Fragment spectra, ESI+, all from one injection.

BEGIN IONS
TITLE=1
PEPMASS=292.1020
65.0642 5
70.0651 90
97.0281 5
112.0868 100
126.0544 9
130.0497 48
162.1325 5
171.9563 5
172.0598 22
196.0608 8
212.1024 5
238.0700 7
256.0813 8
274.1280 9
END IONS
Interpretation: Tentative composition C11H18NO8+. This ion alone may not settle the call. RT 3.3 min.
Peak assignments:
  256.0813 C11H14NO6+ loss of 2 H2O
  238.0700 C11H12NO5+ loss of 3 H2O
  196.0608 C9H10NO4+ loss of C2H8O4
  172.0598 C7H10NO4+ loss of C4H8O4
  130.0497 C5H8NO3+ loss of C6H10O5
  126.0544 C6H8NO2+ loss of C5H10O6
  97.0281 C5H5O2+ loss of C6H13NO6
  70.0651 C4H8N+

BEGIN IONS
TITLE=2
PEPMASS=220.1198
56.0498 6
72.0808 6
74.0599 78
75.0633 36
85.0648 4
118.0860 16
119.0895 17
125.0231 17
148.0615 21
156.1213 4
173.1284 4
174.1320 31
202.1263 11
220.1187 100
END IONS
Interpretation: Tentatively Zeatin, CC(=CCNc1nc[nH]c2ncnc1-2)CO (C10H13N5O, [M+H]+). RT 4.8 min.

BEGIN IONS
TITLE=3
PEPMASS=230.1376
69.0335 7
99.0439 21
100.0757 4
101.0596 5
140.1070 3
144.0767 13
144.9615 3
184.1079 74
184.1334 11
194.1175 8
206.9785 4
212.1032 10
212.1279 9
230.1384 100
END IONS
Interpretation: Losses from the precursor: H2O to 212.1279, 2 H2O to 194.1175, CH2O2 to 184.1334. Small ions: 101.0596 C5H9O2+, 100.0757 C5H10NO+, 99.0439 C5H7O2+, 69.0335 C4H5O+. Formula: undetermined. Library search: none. RT 4.3 min.

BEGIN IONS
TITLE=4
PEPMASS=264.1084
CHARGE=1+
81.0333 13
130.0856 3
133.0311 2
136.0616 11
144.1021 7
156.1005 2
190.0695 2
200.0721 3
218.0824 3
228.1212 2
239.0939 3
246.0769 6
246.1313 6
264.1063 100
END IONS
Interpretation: Small ions: 144.1021 C7H14NO2+, 136.0616 C5H6N5+, 81.0333 C5H5O+. Candidate ion formulas, none certain: C11H14N5O3+ 0.26. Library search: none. RT 4.2 min.

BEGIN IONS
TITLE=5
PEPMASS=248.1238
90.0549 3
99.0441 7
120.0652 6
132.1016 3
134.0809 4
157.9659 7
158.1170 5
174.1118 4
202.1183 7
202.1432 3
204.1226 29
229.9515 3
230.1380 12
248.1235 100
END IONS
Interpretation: Tentative composition C9H18N3O5+. This ion alone may not settle the call. RT 4.4 min.

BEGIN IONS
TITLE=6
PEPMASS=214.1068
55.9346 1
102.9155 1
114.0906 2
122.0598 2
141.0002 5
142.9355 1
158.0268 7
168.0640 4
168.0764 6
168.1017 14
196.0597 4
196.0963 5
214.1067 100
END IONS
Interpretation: Composition C10H16NO4+; not identified further. RT 3.1 min.

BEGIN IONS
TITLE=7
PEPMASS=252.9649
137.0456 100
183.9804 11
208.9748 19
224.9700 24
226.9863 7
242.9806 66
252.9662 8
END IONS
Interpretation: Losses from the precursor: CO to 224.9700, CO2 to 208.9748. Formula: undetermined. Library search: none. RT 3.9 min.

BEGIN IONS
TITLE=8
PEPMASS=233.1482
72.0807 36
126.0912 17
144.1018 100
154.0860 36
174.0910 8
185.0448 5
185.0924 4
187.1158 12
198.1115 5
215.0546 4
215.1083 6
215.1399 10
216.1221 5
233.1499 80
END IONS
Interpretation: Candidate ion formulas, none certain: C10H21N2O4+ 0.78. The first would be C10H20N2O4 as [M+H]+. Assuming C10H21N2O4+: peaks explained: 216.1221 C10H18NO4+, 198.1115 C10H16NO3+, 185.0924 C8H13N2O3+, 154.0860 C8H12NO2+, 144.1018 C7H14NO2+, 126.0912 C7H12NO+, 72.0807 C4H10N+. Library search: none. RT 3.3 min.

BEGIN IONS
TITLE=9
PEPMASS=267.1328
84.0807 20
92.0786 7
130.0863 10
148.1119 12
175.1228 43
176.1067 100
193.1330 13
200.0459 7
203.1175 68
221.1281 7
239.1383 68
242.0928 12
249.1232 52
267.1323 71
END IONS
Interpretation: Tentative composition C13H19N2O4+. This spectrum alone may not be enough to confirm it. RT 4.9 min.
Peak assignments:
  267.1323 precursor
  249.1232 C13H17N2O3+ loss of H2O
  239.1383 C12H19N2O3+ loss of CO
  221.1281 C12H17N2O2+ loss of CH2O2
  203.1175 C12H15N2O+ loss of CH2O2 + H2O
  193.1330 C11H17N2O+ loss of C2H2O3
  176.1067 C11H14NO+ loss of C2H5NO3
  175.1228 C11H15N2+ loss of C2H4O4
  148.1119 C10H14N+ loss of C3H5NO4
  130.0863 C6H12NO2+ loss of C7H7NO2
  84.0807 C5H10N+ loss of C8H9NO4

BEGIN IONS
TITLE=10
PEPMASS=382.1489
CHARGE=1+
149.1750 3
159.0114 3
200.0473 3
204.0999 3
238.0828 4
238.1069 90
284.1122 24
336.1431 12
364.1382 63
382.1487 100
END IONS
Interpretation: Likely formula C18H23NO8 ([M+H]+, ion C18H24NO8+). RT 5.8 min.
Peak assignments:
  382.1487 precursor
  364.1382 C18H22NO7+ loss of H2O
  336.1431 C17H22NO6+ loss of CH2O2
  284.1122 C13H18NO6+ loss of C5H6O2
  238.1069 C12H16NO4+ loss of C6H8O4

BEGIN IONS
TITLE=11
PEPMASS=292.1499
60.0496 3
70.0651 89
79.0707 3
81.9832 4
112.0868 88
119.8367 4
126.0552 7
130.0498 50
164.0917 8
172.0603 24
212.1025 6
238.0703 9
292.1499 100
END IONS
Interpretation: Losses from the precursor: C6H12O6 to 112.0868. Small ions: 172.0603 C7H10NO4+, 164.0917 C6H14NO4+, 130.0498 C5H8NO3+, 126.0552 C6H8NO2+, 112.0868 C5H10N3+, 70.0651 C4H8N+. Formula: undetermined. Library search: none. RT 3.2 min.

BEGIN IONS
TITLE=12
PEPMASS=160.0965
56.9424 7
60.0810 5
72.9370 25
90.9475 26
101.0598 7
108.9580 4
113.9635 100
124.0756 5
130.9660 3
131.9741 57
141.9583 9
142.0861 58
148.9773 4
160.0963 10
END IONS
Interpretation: Tentative composition C7H14NO3+. This ion alone may not settle the call. Some main peaks are unassigned, so the spectrum may be mixed. RT 4.8 min.

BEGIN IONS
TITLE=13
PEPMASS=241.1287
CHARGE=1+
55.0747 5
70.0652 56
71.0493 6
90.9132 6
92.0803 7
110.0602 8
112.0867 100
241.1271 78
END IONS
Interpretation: Losses from the precursor: C5H7NO3 to 112.0867. Candidate ion formulas, none certain: C10H17N4O3+ 0.76. The first would be C10H16N4O3 as [M+H]+. Assuming C10H17N4O3+: peaks explained: 112.0867 C5H10N3+, 110.0602 C6H8NO+, 71.0493 C4H7O+, 70.0652 C4H8N+. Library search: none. RT 4.6 min.

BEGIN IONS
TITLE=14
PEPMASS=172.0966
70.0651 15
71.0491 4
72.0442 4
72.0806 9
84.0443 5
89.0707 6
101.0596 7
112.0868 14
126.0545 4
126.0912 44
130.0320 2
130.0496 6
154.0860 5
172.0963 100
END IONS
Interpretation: Likely formula C8H13NO3 ([M+H]+, ion C8H14NO3+). RT 4.2 min.
Peak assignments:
  172.0963 precursor
  154.0860 C8H12NO2+ loss of H2O
  130.0496 C5H8NO3+ loss of C3H6
  126.0912 C7H12NO+ loss of CH2O2
  126.0545 C6H8NO2+ loss of C2H6O
  101.0596 C5H9O2+ loss of C3H5NO
  84.0443 C4H6NO+ loss of C4H8O2
  72.0806 C4H10N+ loss of C4H4O3
  72.0442 C3H6NO+ loss of C5H8O2
  71.0491 C4H7O+ loss of C4H7NO2
  70.0651 C4H8N+ loss of C4H6O3

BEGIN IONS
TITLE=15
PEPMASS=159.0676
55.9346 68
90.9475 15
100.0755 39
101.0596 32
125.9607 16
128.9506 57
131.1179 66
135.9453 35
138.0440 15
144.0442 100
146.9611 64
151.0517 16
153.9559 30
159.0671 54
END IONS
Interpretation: Formula: undetermined. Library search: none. RT 4.2 min.

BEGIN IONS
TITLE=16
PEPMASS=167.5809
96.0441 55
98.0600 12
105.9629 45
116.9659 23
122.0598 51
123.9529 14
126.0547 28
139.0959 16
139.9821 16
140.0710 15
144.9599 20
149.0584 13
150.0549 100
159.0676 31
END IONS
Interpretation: Formula: undetermined. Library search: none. RT 4.1 min.

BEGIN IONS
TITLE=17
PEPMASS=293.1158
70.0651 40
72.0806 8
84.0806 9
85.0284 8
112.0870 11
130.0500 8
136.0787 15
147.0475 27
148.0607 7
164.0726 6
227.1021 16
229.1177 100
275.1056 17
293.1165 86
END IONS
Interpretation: Tentative composition C11H21N2O5S+. RT 3.2 min.
Peak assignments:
  293.1165 precursor
  275.1056 C11H19N2O4S+ loss of H2O
  229.1177 C10H17N2O4+ loss of CH4OS
  227.1021 C10H15N2O4+ loss of CH6OS
  148.0607 C5H10NO4+ loss of C6H11NOS
  147.0475 C6H11O2S+ loss of C5H10N2O3
  136.0787 C5H14NOS+ loss of C6H7NO4
  130.0500 C5H8NO3+ loss of C6H13NO2S
  85.0284 C4H5O2+
  84.0806 C5H10N+
  72.0806 C4H10N+
  70.0651 C4H8N+

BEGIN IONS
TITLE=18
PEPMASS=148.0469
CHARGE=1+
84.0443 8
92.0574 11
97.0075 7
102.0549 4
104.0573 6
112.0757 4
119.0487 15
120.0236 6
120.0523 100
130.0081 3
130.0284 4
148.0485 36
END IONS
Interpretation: Tentative composition C9H7O2+. What was isolated is the M+1 isotope of that ion. RT 4.6 min.

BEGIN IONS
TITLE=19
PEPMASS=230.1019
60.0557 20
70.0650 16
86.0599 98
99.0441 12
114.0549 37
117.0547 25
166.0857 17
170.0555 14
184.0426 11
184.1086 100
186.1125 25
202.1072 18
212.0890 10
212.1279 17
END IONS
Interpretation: Tentative composition C10H16NO5+. This ion alone may not settle the call. RT 3.8 min.
Peak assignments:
  202.1072 C9H16NO4+ loss of CO
  166.0857 C9H12NO2+ loss of CH2O2 + H2O
  117.0547 C5H9O3+ loss of C5H7NO2
  114.0549 C5H8NO2+ loss of C5H8O3
  99.0441 C5H7O2+ loss of C5H9NO3
  86.0599 C4H8NO+ loss of C6H8O4
  70.0650 C4H8N+ loss of C6H8O5

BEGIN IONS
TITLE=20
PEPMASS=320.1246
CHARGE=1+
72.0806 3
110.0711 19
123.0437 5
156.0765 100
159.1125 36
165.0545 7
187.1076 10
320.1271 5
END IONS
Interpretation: Small ions: 156.0765 C6H10N3O2+, 123.0437 C7H7O2+, 110.0711 C5H8N3+. Candidate ion formulas, none certain: C15H18N3O5+ 0.13. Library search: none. RT 3.8 min.

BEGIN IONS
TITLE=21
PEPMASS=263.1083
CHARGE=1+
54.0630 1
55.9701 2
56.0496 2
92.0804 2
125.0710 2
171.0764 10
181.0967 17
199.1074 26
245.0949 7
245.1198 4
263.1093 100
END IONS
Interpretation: Small ions: 56.0496 C3H6N+. Formula: undetermined. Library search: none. RT 3.6 min.

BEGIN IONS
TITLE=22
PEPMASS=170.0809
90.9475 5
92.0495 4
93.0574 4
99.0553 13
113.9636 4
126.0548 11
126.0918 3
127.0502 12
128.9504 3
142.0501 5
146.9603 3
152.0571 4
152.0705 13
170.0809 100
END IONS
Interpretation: Likely formula C8H11NO3 ([M+H]+, ion C8H12NO3+). RT 4.1 min.
Peak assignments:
  170.0809 precursor
  152.0705 C8H10NO2+ loss of H2O
  142.0501 C6H8NO3+ loss of C2H4
  126.0918 C7H12NO+ loss of CO2
  126.0548 C6H8NO2+ loss of C2H4O
  93.0574 C6H7N+•
  92.0495 C6H6N+ loss of C2H6O3

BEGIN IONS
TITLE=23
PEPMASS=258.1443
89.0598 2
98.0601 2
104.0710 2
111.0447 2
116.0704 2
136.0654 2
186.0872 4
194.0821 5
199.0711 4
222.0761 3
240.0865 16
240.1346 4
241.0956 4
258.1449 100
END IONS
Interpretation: Tentative composition C11H20N3O4+. This ion alone may not settle the call. RT 4.3 min.

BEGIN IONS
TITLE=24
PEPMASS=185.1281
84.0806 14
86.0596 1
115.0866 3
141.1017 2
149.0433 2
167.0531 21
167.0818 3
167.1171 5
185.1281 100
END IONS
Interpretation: Composition C9H17N2O2+; not identified further. RT 4.0 min.

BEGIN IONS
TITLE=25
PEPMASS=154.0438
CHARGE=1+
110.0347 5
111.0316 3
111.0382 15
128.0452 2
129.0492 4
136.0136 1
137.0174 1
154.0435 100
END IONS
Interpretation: Composition C5H5N4O2+; not identified further. What was isolated is the M+1 isotope of that ion. RT 3.7 min.

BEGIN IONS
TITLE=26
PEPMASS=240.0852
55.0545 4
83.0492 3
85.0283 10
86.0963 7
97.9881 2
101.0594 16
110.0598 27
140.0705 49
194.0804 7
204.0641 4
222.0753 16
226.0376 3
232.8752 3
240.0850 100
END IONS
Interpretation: Losses from the precursor: H2O to 222.0753, CH2O2 to 194.0804. Small ions: 140.0705 C7H10NO2+, 110.0598 C6H8NO+, 101.0594 C5H9O2+, 86.0963 C5H12N+, 85.0283 C4H5O2+, 83.0492 C5H7O+, 55.0545 C4H7+. Formula: undetermined. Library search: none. RT 4.9 min.

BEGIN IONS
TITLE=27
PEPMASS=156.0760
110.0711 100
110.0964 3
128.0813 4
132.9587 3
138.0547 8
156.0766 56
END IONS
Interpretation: [M+H]+ of C6H9N3O2, probably histidine, NC(Cc1c[nH]cn1)C(=O)O. RT 4.6 min.
Possible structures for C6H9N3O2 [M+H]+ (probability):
  0.75 histidine, NC(Cc1c[nH]cn1)C(=O)O
  0.25 something else
Peak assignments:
  156.0766 precursor
  128.0813 C5H10N3O+ loss of CO
  110.0711 C5H8N3+ histidine immonium

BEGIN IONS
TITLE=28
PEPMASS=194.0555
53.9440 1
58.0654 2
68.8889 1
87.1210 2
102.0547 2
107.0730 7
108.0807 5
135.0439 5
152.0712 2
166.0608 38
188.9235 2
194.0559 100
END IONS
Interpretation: Likely formula C8H7N3O3 ([M+H]+, ion C8H8N3O3+). RT 3.6 min.
Possible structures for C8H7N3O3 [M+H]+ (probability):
  0.13 5-hydroxy-3,6-dimethylpyrano[4,3-e][1,2,4]triazin-8-one, Cc1nnc2c(=O)oc(C)c(O)c2n1
  0.04 O=C(O)Cc1ncc2c(n1)NCC2=O
  0.83 something else
Peak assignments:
  194.0559 precursor
  166.0608 C7H8N3O2+ loss of CO

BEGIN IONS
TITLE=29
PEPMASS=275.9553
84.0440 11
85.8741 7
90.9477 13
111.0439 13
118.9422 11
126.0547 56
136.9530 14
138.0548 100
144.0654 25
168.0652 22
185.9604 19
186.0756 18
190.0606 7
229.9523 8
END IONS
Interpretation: Formula: undetermined. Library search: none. RT 4.3 min.

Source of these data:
Organism: Homo sapiens
Sample metadata: method: LC-MS/MS positive, data-dependent MS2 setting IE2; treatment: vegan diet; material: stool; extract: wet
Dataset: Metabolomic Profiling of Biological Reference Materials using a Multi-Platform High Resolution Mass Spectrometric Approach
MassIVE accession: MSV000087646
